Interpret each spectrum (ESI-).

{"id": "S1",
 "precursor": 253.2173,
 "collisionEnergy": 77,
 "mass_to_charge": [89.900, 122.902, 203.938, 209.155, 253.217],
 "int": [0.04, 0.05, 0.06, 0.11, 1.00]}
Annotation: Likely formula C16H30O2 ([M-H]-, ion C16H29O2-). RT 336 s.

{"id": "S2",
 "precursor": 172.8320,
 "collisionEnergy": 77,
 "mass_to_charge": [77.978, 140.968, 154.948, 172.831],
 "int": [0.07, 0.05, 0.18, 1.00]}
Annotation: Likely inorganic or metal-containing ion. A better scan would help confirm this. RT 336 s.

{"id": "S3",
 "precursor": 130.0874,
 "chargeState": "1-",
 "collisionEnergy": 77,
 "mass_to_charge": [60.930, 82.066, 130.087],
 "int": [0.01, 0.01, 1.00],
 "ann": ["", "C5H8N- (CH4O2 lost)", "C6H12NO2- precursor"]}
Annotation: Ion formula C6H12NO2-; adduct and structure open. A better scan would help confirm this. RT 336 s.

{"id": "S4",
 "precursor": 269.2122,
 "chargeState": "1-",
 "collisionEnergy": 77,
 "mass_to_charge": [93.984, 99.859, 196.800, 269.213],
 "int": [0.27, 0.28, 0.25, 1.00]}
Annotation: Best ion formula, uncertain: C16H29O3-. RT 337 s.

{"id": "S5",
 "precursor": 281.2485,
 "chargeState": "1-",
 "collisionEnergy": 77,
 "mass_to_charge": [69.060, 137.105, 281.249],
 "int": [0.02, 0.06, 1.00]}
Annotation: Ion formula C18H33O2-; adduct and structure open. A better scan would help confirm this. RT 337 s.

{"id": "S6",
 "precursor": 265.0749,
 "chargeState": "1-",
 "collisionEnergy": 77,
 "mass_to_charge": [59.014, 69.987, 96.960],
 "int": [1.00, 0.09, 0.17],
 "ann": ["C2H3O2-", "", "HO4S-"]}
Annotation: Best ion formula, uncertain: C10H17O6S-. RT 338 s.

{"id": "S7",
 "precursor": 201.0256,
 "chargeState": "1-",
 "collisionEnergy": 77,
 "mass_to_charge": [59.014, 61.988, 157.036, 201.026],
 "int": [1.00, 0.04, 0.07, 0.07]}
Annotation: Formula candidates: C5H13O4S2- 0.11. RT 340 s.

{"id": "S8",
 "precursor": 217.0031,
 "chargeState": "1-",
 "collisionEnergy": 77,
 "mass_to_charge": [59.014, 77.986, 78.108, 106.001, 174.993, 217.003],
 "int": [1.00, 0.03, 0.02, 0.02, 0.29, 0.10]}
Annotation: Formula candidates: C4H11O6P2- 0.18. Mass differences fit C2H2O to 174.993. RT 340 s.

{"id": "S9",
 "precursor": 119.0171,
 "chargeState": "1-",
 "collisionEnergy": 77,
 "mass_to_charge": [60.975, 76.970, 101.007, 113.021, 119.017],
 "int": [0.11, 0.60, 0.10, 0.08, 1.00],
 "ann": ["CHOS- (C3H6O lost)", "CHO2S- (C3H6 lost)", "C4H5OS- (H2O lost)", "", "C4H7O2S- precursor"]}
Annotation: Best ion formula, uncertain: C4H7O2S-. Class: Sulfonyls. RT 340 s.

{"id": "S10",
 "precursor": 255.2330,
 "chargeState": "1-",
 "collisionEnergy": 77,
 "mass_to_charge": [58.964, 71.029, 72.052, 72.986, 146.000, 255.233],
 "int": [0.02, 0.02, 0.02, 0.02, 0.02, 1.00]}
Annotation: Ion formula C16H31O2-; adduct and structure open. RT 340 s.

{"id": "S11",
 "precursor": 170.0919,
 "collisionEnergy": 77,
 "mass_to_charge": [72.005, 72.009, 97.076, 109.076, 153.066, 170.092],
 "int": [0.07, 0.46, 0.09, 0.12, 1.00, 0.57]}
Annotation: Mass differences fit NH3 to 153.066. RT 341 s.

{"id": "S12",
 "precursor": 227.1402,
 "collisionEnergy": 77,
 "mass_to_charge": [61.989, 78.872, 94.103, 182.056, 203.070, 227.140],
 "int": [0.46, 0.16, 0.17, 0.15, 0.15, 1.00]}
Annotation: Ion formula C11H19N2O3-; adduct and structure open. A better scan would help confirm this. RT 341 s.

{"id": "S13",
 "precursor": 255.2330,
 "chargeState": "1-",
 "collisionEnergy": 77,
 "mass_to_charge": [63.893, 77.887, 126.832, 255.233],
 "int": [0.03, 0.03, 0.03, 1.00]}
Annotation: Ion formula C16H31O2-; adduct and structure open. RT 344 s.

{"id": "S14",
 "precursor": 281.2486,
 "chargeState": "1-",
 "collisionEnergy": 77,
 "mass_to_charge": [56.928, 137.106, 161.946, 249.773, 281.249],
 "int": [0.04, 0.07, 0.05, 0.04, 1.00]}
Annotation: Ion formula C18H33O2-; adduct and structure open. RT 344 s.

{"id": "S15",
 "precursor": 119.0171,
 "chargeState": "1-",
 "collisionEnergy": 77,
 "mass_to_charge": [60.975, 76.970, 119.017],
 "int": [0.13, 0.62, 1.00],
 "ann": ["CHOS- (C3H6O lost)", "CHO2S- (C3H6 lost)", "C4H7O2S- precursor"]}
Annotation: Best ion formula, uncertain: C4H7O2S-. RT 345 s.

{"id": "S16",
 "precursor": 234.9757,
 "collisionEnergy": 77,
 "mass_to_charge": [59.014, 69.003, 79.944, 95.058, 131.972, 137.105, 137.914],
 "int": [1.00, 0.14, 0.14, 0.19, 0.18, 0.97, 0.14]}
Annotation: Likely inorganic or metal-containing ion. A better scan would help confirm this. The spectrum may be mixed. RT 346 s.

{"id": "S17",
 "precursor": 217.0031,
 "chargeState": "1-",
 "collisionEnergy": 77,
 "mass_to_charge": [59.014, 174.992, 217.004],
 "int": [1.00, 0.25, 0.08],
 "ann": ["C2H3O2-", "C2H7O7S- (C2H2O lost)", "C4H9O8S- precursor"]}
Annotation: Best ion formula, uncertain: C4H9O8S-. This ion alone may not settle the call. RT 347 s.

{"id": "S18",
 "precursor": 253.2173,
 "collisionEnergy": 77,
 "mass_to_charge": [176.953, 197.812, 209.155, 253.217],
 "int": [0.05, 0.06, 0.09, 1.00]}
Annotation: Likely formula C16H30O2 ([M-H]-, ion C16H29O2-). RT 347 s.

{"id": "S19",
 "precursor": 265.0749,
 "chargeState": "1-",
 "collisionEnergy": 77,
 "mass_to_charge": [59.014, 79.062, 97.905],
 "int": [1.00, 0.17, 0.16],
 "ann": ["C2H3O2-", "", ""]}
Annotation: Likely formula C10H18O6S ([M-H]-, ion C10H17O6S-). A better scan would help confirm this. RT 349 s.

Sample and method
MS platform: Thermo Orbitrap Exploris 240
Preparation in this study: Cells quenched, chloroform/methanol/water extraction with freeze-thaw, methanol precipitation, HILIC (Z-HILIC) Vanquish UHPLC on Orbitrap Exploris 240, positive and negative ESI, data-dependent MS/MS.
Run type: pooled QC
Sample metadata: material: Bacterial cells
Data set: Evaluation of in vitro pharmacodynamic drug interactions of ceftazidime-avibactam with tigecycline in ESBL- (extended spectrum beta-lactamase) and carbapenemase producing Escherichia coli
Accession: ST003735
